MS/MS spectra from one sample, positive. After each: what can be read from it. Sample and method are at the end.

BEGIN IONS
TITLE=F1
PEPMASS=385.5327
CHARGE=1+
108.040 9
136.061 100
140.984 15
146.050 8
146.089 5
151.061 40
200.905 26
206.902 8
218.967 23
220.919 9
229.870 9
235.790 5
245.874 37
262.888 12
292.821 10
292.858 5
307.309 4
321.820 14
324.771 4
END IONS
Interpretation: Reads as inorganic or metal-containing ion. Estimated probability 0.65. Retention time: 5.4 min.

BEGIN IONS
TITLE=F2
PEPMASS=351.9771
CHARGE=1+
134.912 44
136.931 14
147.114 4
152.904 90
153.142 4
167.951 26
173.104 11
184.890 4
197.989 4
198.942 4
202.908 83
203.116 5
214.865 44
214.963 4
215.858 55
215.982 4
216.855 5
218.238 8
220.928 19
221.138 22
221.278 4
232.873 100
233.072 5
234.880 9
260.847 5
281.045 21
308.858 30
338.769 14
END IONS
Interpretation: Reads as inorganic or metal-containing ion. Estimated probability 0.65. Retention time: 5.7 min.

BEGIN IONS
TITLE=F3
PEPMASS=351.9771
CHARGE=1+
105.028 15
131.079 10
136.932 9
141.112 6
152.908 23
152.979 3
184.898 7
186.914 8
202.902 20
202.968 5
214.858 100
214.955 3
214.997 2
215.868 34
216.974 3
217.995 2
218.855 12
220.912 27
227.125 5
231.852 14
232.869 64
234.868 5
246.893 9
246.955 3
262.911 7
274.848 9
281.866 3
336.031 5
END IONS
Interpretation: Reads as inorganic or metal-containing ion. Estimated probability 0.65. Retention time: 6.2 min.

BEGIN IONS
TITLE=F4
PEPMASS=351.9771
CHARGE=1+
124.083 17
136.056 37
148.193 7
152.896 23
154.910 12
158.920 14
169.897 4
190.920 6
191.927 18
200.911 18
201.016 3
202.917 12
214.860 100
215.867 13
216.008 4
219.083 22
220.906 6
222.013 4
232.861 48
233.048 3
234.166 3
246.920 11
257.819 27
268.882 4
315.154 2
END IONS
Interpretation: Reads as inorganic or metal-containing ion. Estimated probability 0.65. Retention time: 7.2 min.

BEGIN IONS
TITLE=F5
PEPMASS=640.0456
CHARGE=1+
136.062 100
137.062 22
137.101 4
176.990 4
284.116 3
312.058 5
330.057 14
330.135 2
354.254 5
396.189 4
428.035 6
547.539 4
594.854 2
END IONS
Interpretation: Tentatively Nc1ncnc2c1ncn2C1OC(COP(=O)(O)OP(=O)(O)OCC(O)C(O)C(O)C=O)C(O)C1OP(=O)(O)O or a related isomer (C15H24N5O17P3, [M+H]+). Likely class: Purine nucleotides. Estimated probability 0.52. Retention time: 8.5 min.
Chance of each structure for C15H24N5O17P3 [M+H]+: Nc1ncnc2c1ncn2C1OC(COP(=O)(O)OP(=O)(O)OCC(O)C(O)C(O)C=O)C(O)C1OP(=O)(O)O, p=0.06; Nc1ncnc2c1ncn2C1OC(COP(=O)(O)OP(=O)(O)OCC2OC(O)C(O)C2O)C(O)C1OP(=O)(O)O, p=0.05; ADP-ribose 2'-phosphate, Nc1ncnc2c1ncn2C1OC(COP(=O)(O)OP(=O)(O)OC2OC(CO)C(O)C2O)C(O)C1OP(=O)(O)O, p=0.03; other, p=0.86

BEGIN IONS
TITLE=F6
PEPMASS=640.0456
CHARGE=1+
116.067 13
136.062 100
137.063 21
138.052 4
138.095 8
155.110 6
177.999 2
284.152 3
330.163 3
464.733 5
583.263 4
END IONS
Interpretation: Tentatively Nc1ncnc2c1ncn2C1OC(COP(=O)(O)OP(=O)(O)OCC(O)C(O)C(O)C=O)C(O)C1OP(=O)(O)O or a related isomer (C15H24N5O17P3, [M+H]+). Likely class: Purine nucleotides. A better scan would help confirm this. Estimated probability 0.51. Retention time: 8.8 min.
Chance of each structure for C15H24N5O17P3 [M+H]+: Nc1ncnc2c1ncn2C1OC(COP(=O)(O)OP(=O)(O)OCC(O)C(O)C(O)C=O)C(O)C1OP(=O)(O)O, p=0.11; Nc1ncnc2c1ncn2C1OC(COP(=O)(O)OP(=O)(O)OCC2OC(O)C(O)C2O)C(O)C1OP(=O)(O)O, p=0.04; ADP-ribose 2'-phosphate, Nc1ncnc2c1ncn2C1OC(COP(=O)(O)OP(=O)(O)OC2OC(CO)C(O)C2O)C(O)C1OP(=O)(O)O, p=0.03; other, p=0.82

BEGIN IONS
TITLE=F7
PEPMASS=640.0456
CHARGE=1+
136.061 100 C4H10NO4+
136.170 2
137.068 15
137.159 2
204.081 5
216.025 4 C6H6N3O6+
232.078 3
285.234 4
336.112 6 C15H19N3O4P+
391.413 4
429.044 3
430.161 6
447.739 3
508.002 3
END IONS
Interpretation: Ion C15H25N5O17P3+, likely [M+H]+ of C15H24N5O17P3; structure open. Likely class: Purine nucleotides. Estimated probability 0.80. Retention time: 9.5 min.
Chance of each structure for C15H24N5O17P3 [M+H]+: Nc1ncnc2c1ncn2C1OC(COP(=O)(O)OP(=O)(O)OCC(O)C(O)C(O)C=O)C(O)C1OP(=O)(O)O, p=0.18; ADP-ribose 1''-phosphate, Nc1ncnc2c1ncn2C1OC(COP(=O)(O)OP(=O)(O)OCC2OC(OP(=O)(O)O)C(O)C2O)C(O)C1O, p=0.09; Nc1ncnc2c1ncn2C1OC(COP(=O)(OCC(O)C(O)C(C=O)OP(=O)(O)O)OP(=O)(O)O)C(O)C1O, p=0.05; ADP-ribose 2'-phosphate, Nc1ncnc2c1ncn2C1OC(COP(=O)(O)OP(=O)(O)OC2OC(CO)C(O)C2O)C(O)C1OP(=O)(O)O, p=0.05; Nc1ncnc2c1ncn2C1OC(COP(=O)(OCC(O)C(O)C(O)C=O)OP(=O)(O)O)C(O)C1OP(=O)(O)O, p=0.05; other, p=0.58

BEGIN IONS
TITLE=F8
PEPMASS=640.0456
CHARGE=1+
119.031 6
133.018 4
136.064 100
136.135 2
137.057 20 C3H9N2O4+
157.105 14
210.096 12
307.149 4
330.240 2
406.228 4
519.928 3
519.972 2
529.385 4
END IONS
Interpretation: Best ion formula, uncertain: C15H25N5O17P3+. Estimated probability 0.57. Retention time: 11.3 min.
Chance of each structure for C15H24N5O17P3 [M+H]+: ADP-ribose 1''-phosphate, Nc1ncnc2c1ncn2C1OC(COP(=O)(O)OP(=O)(O)OCC2OC(OP(=O)(O)O)C(O)C2O)C(O)C1O, p=0.13; ADP-ribose 2'-phosphate, Nc1ncnc2c1ncn2C1OC(COP(=O)(O)OP(=O)(O)OC2OC(CO)C(O)C2O)C(O)C1OP(=O)(O)O, p=0.05; Nc1ncnc2c1ncn2C1OC(COP(=O)(O)OP(=O)(O)OCC2OC(O)C(O)C2O)C(O)C1OP(=O)(O)O, p=0.03; other, p=0.79

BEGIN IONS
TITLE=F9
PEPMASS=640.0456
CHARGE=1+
136.061 100 C4H10NO4+
136.128 2
137.068 9
239.146 3
254.835 7
286.126 7 C8H20N3O8+
311.074 12 C9H15N2O10+
386.184 3
410.024 12
428.033 6
429.058 2
525.344 3
528.700 4
549.148 6
555.256 2
END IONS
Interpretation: Tentatively Nc1ncnc2c1ncn2C1OC(COP(=O)(O)OP(=O)(O)OCC(O)C(O)C(O)C=O)C(O)C1OP(=O)(O)O or a related isomer (C15H24N5O17P3, [M+H]+). Likely class: Purine nucleotides. Estimated probability 0.52. Retention time: 11.7 min.
Chance of each structure for C15H24N5O17P3 [M+H]+: Nc1ncnc2c1ncn2C1OC(COP(=O)(O)OP(=O)(O)OCC(O)C(O)C(O)C=O)C(O)C1OP(=O)(O)O, p=0.06; Nc1ncnc2c1ncn2C1OC(COP(=O)(O)OP(=O)(O)OCC2OC(O)C(O)C2O)C(O)C1OP(=O)(O)O, p=0.05; ADP-ribose 2'-phosphate, Nc1ncnc2c1ncn2C1OC(COP(=O)(O)OP(=O)(O)OC2OC(CO)C(O)C2O)C(O)C1OP(=O)(O)O, p=0.03; other, p=0.86

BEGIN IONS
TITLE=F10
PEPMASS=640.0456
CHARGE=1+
107.045 17 C2H7N2O3+
107.082 4
136.063 100 C5H6N5+
139.164 5
160.064 12
175.109 5 C7H15N2O3+
229.013 5 C6H6N4O4P+
303.146 4
410.034 5
491.251 3
525.199 13
END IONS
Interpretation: Best ion formula, uncertain: C15H25N5O17P3+. Likely class: Purine nucleotides. Estimated probability 0.78. Retention time: 13.0 min.
Chance of each structure for C15H24N5O17P3 [M+H]+: ADP-ribose 1''-phosphate, Nc1ncnc2c1ncn2C1OC(COP(=O)(O)OP(=O)(O)OCC2OC(OP(=O)(O)O)C(O)C2O)C(O)C1O, p=0.07; ADP-ribose 2'-phosphate, Nc1ncnc2c1ncn2C1OC(COP(=O)(O)OP(=O)(O)OC2OC(CO)C(O)C2O)C(O)C1OP(=O)(O)O, p=0.04; Nc1ncnc2c1ncn2C1OC(COP(=O)(O)OP(=O)(O)OCC2OC(O)C(O)C2O)C(O)C1OP(=O)(O)O, p=0.03; other, p=0.86

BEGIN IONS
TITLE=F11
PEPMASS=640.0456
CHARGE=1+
112.082 6
129.096 4
136.060 100 C4H10NO4+
136.174 3
137.065 13
318.241 2
323.103 13
330.072 5
384.776 8
431.101 2
435.810 9
508.000 8
END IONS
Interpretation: Best ion formula, uncertain: C15H25N5O17P3+. Likely class: Purine nucleotides. Estimated probability 0.80. Retention time: 13.3 min.
Chance of each structure for C15H24N5O17P3 [M+H]+: ADP-ribose 1''-phosphate, Nc1ncnc2c1ncn2C1OC(COP(=O)(O)OP(=O)(O)OCC2OC(OP(=O)(O)O)C(O)C2O)C(O)C1O, p=0.12; ADP-ribose 2'-phosphate, Nc1ncnc2c1ncn2C1OC(COP(=O)(O)OP(=O)(O)OC2OC(CO)C(O)C2O)C(O)C1OP(=O)(O)O, p=0.09; Nc1ncnc2c1ncn2C1OC(COP(=O)(O)OP(=O)(O)OCC2OC(O)C(O)C2O)C(O)C1OP(=O)(O)O, p=0.04; Nc1ncnc2c1ncn2C1OC(COP(=O)(OC2(O)CC(O)C(CO)O2)OP(=O)(O)OP(=O)(O)O)C(O)C1O, p=0.03; Nc1ncnc2c1ncn2C1OC(COP(=O)(O)OP(=O)(O)OCC(O)C(O)C(O)C=O)C(O)C1OP(=O)(O)O, p=0.03; other, p=0.69

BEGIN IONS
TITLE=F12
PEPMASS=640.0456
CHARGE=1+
113.066 42
120.080 5
135.141 2
136.063 100
136.840 7
137.067 17
138.849 4
241.894 2
353.181 3
408.155 6
410.021 12 C6H13N5O14P+
427.972 3
428.697 3
429.027 8
429.093 4 C13H22N2O12P+
447.238 6
451.161 4
565.033 6
606.303 3
END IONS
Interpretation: Best ion formula, uncertain: C15H25N5O17P3+. Likely class: Purine nucleotides. Estimated probability 0.81. Retention time: 13.7 min.
Chance of each structure for C15H24N5O17P3 [M+H]+: ADP-ribose 1''-phosphate, Nc1ncnc2c1ncn2C1OC(COP(=O)(O)OP(=O)(O)OCC2OC(OP(=O)(O)O)C(O)C2O)C(O)C1O, p=0.13; ADP-ribose 2'-phosphate, Nc1ncnc2c1ncn2C1OC(COP(=O)(O)OP(=O)(O)OC2OC(CO)C(O)C2O)C(O)C1OP(=O)(O)O, p=0.09; Nc1ncnc2c1ncn2C1OC(COP(=O)(O)OP(=O)(O)OCC2OC(O)C(O)C2O)C(O)C1OP(=O)(O)O, p=0.04; other, p=0.74

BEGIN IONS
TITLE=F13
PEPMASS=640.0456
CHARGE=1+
136.059 100
136.118 5
136.159 3
178.068 25
178.133 4
233.102 6 C4H18N4O5P+
233.135 2
269.106 2
295.107 16 C10H20N2O6P+
308.000 5
308.061 2
339.165 4
395.822 6
397.842 2
410.033 7
461.216 7
468.220 3
468.257 3
469.000 2
505.899 3
527.704 4
527.760 3
542.473 2
546.808 5
580.792 2
586.211 11
621.517 2
624.348 15
END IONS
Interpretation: Best ion formula, uncertain: C15H25N5O17P3+. Likely class: Purine nucleotides. Estimated probability 0.76. Retention time: 14.5 min.
Chance of each structure for C15H24N5O17P3 [M+H]+: ADP-ribose 1''-phosphate, Nc1ncnc2c1ncn2C1OC(COP(=O)(O)OP(=O)(O)OCC2OC(OP(=O)(O)O)C(O)C2O)C(O)C1O, p=0.06; ADP-ribose 2'-phosphate, Nc1ncnc2c1ncn2C1OC(COP(=O)(O)OP(=O)(O)OC2OC(CO)C(O)C2O)C(O)C1OP(=O)(O)O, p=0.04; other, p=0.90

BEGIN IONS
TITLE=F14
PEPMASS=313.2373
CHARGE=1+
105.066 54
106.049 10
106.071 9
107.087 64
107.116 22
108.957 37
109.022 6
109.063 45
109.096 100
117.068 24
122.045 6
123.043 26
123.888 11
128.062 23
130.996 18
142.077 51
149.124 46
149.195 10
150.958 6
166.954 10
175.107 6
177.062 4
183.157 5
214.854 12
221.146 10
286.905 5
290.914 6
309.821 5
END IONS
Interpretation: Best ion formula, uncertain: C18H33O4+. A better scan would help confirm this. Much of the strong signal is not assigned to this ion. Retention time: 22.9 min.

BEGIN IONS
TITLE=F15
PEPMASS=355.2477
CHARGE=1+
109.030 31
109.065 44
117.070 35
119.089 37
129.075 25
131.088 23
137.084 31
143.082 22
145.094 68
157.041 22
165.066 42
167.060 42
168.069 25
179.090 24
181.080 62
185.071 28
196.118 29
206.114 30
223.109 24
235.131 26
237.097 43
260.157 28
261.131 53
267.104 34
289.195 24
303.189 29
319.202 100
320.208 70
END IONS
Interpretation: Best ion formula, uncertain: C20H35O5+. Much of the strong signal is not assigned to this ion. Retention time: 27.1 min.

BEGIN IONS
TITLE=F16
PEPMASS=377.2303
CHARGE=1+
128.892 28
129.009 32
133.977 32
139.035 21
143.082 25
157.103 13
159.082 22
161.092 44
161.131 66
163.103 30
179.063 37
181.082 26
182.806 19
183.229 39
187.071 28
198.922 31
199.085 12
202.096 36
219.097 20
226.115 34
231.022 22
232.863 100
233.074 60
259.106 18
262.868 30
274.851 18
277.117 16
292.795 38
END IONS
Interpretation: Composition C20H34NaO5+; not identified further. Another ion of the same compound would help confirm this. Much of the strong signal is not assigned to this ion. Retention time: 28.0 min.

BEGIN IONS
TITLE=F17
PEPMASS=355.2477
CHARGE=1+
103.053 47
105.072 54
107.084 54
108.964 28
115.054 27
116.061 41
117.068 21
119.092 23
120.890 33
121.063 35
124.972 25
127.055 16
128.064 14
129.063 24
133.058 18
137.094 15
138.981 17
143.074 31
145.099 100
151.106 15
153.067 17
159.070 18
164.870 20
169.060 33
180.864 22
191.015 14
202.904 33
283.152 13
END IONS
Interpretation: Composition C20H35O5+; not identified further. A better scan would help confirm this. Much of the strong signal is not assigned to this ion. Retention time: 28.1 min.

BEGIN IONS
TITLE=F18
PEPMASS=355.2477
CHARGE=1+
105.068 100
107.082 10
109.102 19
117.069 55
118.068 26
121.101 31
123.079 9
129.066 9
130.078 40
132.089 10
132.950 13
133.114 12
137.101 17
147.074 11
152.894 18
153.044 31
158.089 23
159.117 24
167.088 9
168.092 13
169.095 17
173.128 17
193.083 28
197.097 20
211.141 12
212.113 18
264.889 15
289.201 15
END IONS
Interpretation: Composition C20H35O5+; not identified further. A better scan would help confirm this. Much of the strong signal is not assigned to this ion. Retention time: 28.4 min.

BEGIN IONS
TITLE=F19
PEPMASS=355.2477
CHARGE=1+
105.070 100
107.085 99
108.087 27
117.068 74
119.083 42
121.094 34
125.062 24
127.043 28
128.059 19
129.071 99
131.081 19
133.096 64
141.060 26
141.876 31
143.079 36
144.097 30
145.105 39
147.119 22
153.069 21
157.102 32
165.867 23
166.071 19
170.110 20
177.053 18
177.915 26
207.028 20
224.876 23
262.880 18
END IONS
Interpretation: Composition C20H35O5+; not identified further. Much of the strong signal is not assigned to this ion. Retention time: 29.1 min.

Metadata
MS platform: 6530 QTOF
This injection: run type: blank
Project: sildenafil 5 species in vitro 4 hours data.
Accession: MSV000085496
